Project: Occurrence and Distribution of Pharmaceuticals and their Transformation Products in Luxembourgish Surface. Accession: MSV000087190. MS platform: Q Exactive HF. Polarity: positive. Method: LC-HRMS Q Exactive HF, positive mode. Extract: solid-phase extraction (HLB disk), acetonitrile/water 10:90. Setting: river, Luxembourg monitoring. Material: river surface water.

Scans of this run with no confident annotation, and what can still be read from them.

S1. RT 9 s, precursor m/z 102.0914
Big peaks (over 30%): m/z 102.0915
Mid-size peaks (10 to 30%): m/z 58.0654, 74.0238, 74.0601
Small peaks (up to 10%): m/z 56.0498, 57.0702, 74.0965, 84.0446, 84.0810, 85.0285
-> Ion formula C5H12NO+; adduct and structure open. Estimated probability 1.00.
Peaks:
102.0915 C5H12NO+ precursor
84.0810 C5H10N+
74.0965 C4H12N+
74.0601 C3H8NO+
58.0654 C3H8N+
57.0702 C4H9+
56.0498 C3H6N+

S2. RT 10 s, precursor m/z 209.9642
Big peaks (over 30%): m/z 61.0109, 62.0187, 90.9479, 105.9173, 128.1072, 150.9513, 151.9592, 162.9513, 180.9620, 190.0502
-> Reads as inorganic or metal-containing ion. Estimated probability 0.80.

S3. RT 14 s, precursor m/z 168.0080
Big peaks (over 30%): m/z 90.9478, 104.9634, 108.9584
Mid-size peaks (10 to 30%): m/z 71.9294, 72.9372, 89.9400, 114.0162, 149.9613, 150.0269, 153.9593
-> Reads as inorganic or metal-containing ion. Estimated probability 0.80.

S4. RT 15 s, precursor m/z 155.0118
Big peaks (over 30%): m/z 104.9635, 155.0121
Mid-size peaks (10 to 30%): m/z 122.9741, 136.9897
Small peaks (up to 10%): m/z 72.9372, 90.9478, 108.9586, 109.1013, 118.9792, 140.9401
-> Probably not a sample metabolite as such: iron adduct ion, FeCH11N2O3+. Estimated probability 0.97.

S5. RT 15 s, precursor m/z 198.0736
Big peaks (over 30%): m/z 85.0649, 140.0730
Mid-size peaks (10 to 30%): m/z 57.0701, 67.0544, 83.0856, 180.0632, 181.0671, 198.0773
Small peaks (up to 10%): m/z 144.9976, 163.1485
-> Ion formula probably C9H12NO4+. Estimated probability 0.88.
Peaks:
198.0773 C9H12NO4+ precursor
85.0649 C5H9O+
83.0856 C6H11+
67.0544 C5H7+
57.0701 C4H9+

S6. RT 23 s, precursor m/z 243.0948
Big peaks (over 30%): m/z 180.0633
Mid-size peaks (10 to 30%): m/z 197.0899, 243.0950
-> [M+H]+ of C8H13F3N2O3; best candidate, uncertain: N(6)-trifluoroacetyl-lysine, NC(CCCCNC(=O)C(F)(F)F)C(=O)O. Estimated probability 0.64.
Peaks:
243.0950 C8H14F3N2O3+ precursor
197.0899 C7H12F3N2O+
180.0633 C7H9F3NO+
Possible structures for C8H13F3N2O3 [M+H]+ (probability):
N(6)-trifluoroacetyl-lysine, NC(CCCCNC(=O)C(F)(F)F)C(=O)O, p=0.64
something else, p=0.36

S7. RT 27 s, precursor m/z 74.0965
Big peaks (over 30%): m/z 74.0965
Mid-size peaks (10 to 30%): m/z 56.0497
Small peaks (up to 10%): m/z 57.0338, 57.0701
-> Ion formula probably C4H12N+.

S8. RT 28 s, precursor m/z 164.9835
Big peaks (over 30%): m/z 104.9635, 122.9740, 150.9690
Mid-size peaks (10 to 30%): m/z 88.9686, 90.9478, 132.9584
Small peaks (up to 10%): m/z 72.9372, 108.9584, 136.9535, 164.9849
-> Probably not a sample metabolite as such: iron adduct ion, FeC3H9O4+. Estimated probability 0.97.

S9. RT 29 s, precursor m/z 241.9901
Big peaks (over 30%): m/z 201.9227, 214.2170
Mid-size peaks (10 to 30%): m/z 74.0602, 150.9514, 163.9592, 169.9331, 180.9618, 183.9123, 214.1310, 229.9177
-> No confident formula. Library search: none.

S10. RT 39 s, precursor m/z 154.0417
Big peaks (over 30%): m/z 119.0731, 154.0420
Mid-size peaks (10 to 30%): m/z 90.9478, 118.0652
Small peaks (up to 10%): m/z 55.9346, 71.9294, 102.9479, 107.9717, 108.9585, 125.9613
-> Ion C8H9ClN+, likely [M+H]+ of C8H8ClN; structure open. Estimated probability 0.83.
Peaks:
154.0420 C8H9ClN+ precursor
119.0731 C8H9N+•
118.0652 C8H8N+

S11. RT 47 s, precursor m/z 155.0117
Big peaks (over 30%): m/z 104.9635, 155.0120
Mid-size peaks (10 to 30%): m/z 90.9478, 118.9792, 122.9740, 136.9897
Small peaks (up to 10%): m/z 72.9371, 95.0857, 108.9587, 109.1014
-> Probably not a sample metabolite as such: iron adduct ion, FeCH11N2O3+. Estimated probability 0.97.

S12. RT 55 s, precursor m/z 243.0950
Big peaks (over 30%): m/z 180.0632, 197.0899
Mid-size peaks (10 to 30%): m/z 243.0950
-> [M+H]+ of C8H13F3N2O3; best candidate, uncertain: N(6)-trifluoroacetyl-lysine, NC(CCCCNC(=O)C(F)(F)F)C(=O)O. Likely class: Carboxylic acids and derivatives. Estimated probability 0.64.
Peaks:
243.0950 C8H14F3N2O3+ precursor
197.0899 C7H12F3N2O+
180.0632 C7H9F3NO+
Possible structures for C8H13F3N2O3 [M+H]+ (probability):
N(6)-trifluoroacetyl-lysine, NC(CCCCNC(=O)C(F)(F)F)C(=O)O, p=0.64
something else, p=0.36

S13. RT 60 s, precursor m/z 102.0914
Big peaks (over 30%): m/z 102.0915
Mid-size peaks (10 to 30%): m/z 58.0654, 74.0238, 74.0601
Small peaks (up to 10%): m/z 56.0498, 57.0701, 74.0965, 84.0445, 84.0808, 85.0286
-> Ion formula C5H12NO+; adduct and structure open. Estimated probability 1.00.
Peaks:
102.0915 C5H12NO+ precursor
84.0808 C5H10N+
74.0965 C4H12N+
74.0601 C3H8NO+
58.0654 C3H8N+
57.0701 C4H9+
56.0498 C3H6N+

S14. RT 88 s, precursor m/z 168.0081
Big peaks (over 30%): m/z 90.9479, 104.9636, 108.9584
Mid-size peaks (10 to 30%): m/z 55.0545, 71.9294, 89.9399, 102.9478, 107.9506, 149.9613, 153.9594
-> Reads as inorganic or metal-containing ion. Estimated probability 0.80.

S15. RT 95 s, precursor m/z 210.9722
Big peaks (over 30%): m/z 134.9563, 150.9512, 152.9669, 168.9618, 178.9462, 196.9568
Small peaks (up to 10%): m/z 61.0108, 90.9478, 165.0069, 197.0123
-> Reads as inorganic or metal-containing ion. Estimated probability 0.80.

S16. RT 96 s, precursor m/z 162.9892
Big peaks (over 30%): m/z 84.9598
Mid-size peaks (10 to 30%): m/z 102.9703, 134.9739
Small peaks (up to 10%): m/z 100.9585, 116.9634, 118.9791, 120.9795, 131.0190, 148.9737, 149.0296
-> Reads as inorganic or metal-containing ion. Estimated probability 0.80.

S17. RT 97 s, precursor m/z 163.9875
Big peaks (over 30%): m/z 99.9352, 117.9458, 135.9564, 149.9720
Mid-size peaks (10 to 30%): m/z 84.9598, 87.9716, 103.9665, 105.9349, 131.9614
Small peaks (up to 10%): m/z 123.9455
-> Reads as inorganic or metal-containing ion. Estimated probability 0.80.

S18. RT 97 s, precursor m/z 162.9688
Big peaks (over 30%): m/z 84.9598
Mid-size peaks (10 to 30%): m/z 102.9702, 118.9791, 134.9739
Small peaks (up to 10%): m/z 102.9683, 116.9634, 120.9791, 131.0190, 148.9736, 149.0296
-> Reads as inorganic or metal-containing ion. Estimated probability 0.80.

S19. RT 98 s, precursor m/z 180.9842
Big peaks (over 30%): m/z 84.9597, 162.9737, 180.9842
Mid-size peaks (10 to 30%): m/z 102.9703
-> Reads as inorganic or metal-containing ion. Estimated probability 0.80.

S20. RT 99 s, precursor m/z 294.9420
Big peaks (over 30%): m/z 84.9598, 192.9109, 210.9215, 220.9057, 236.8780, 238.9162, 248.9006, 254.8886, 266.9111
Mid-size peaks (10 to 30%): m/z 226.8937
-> Reads as inorganic or metal-containing ion. Estimated probability 0.80.

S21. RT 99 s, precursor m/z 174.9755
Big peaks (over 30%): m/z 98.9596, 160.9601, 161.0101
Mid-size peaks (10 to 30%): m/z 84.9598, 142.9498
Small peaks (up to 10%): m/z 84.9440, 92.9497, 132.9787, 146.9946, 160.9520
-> Reads as inorganic or metal-containing ion. Estimated probability 0.80.

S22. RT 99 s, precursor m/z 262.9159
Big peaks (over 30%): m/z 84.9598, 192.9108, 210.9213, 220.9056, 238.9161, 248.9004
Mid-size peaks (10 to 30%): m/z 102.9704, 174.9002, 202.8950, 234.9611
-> Reads as inorganic or metal-containing ion. Estimated probability 0.80.

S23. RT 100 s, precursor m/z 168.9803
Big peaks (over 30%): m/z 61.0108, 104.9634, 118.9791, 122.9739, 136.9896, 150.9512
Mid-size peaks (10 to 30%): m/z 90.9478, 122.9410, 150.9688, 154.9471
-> Reads as inorganic or metal-containing ion. This scan alone may not settle the call. Estimated probability 0.78.

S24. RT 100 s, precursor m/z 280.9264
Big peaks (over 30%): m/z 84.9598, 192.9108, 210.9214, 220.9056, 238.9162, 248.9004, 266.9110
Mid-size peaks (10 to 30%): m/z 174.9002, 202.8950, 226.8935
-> Reads as inorganic or metal-containing ion. Estimated probability 0.80.

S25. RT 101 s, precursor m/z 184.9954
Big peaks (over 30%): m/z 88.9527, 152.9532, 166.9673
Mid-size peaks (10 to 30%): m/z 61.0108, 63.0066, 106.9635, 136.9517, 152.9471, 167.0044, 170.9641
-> Reads as inorganic or metal-containing ion. Estimated probability 0.65.

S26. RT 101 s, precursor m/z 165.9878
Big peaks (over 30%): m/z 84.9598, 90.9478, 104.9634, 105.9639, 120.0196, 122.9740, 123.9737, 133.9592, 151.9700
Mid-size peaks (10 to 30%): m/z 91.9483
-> Reads as inorganic or metal-containing ion. Estimated probability 0.80.

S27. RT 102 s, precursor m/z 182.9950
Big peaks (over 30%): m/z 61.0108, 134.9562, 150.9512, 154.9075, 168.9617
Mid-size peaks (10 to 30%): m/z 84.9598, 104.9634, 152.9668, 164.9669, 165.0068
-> Reads as inorganic or metal-containing ion. Estimated probability 0.80.

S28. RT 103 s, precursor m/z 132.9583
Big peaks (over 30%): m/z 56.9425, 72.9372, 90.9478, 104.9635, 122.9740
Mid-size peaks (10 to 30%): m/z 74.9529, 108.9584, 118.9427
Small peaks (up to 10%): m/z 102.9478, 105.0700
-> Reads as inorganic or metal-containing ion. Estimated probability 0.80.

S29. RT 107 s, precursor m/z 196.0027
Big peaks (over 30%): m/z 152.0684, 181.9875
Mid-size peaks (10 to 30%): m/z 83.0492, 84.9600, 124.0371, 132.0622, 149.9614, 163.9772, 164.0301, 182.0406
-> Probably not a sample metabolite as such: iron adduct ion, FeC4H12O5+. This scan alone may not settle the call. Estimated probability 0.95.

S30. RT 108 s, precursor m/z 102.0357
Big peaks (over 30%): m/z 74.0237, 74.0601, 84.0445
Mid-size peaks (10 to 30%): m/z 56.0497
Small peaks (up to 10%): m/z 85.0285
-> Low-mass fragments fit 56.0497 C3H6N+. No confident formula. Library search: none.

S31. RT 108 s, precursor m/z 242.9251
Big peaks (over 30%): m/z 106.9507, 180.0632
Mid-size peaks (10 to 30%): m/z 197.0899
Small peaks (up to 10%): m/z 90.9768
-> Reads as inorganic or metal-containing ion. This scan alone may not settle the call. Estimated probability 0.78.

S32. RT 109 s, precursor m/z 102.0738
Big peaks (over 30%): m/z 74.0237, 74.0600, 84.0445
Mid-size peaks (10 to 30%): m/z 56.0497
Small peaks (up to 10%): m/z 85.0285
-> No confident formula. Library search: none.

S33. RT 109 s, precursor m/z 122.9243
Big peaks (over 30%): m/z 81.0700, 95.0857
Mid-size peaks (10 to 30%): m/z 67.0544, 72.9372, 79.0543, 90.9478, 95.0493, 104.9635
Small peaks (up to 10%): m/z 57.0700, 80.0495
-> No confident formula. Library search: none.

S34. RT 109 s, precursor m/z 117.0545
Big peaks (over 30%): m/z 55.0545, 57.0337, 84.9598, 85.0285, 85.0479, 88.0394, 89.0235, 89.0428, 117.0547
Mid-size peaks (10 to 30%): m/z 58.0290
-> Ion C5H9O3+, likely [M+H]+ of C5H8O3; structure open.
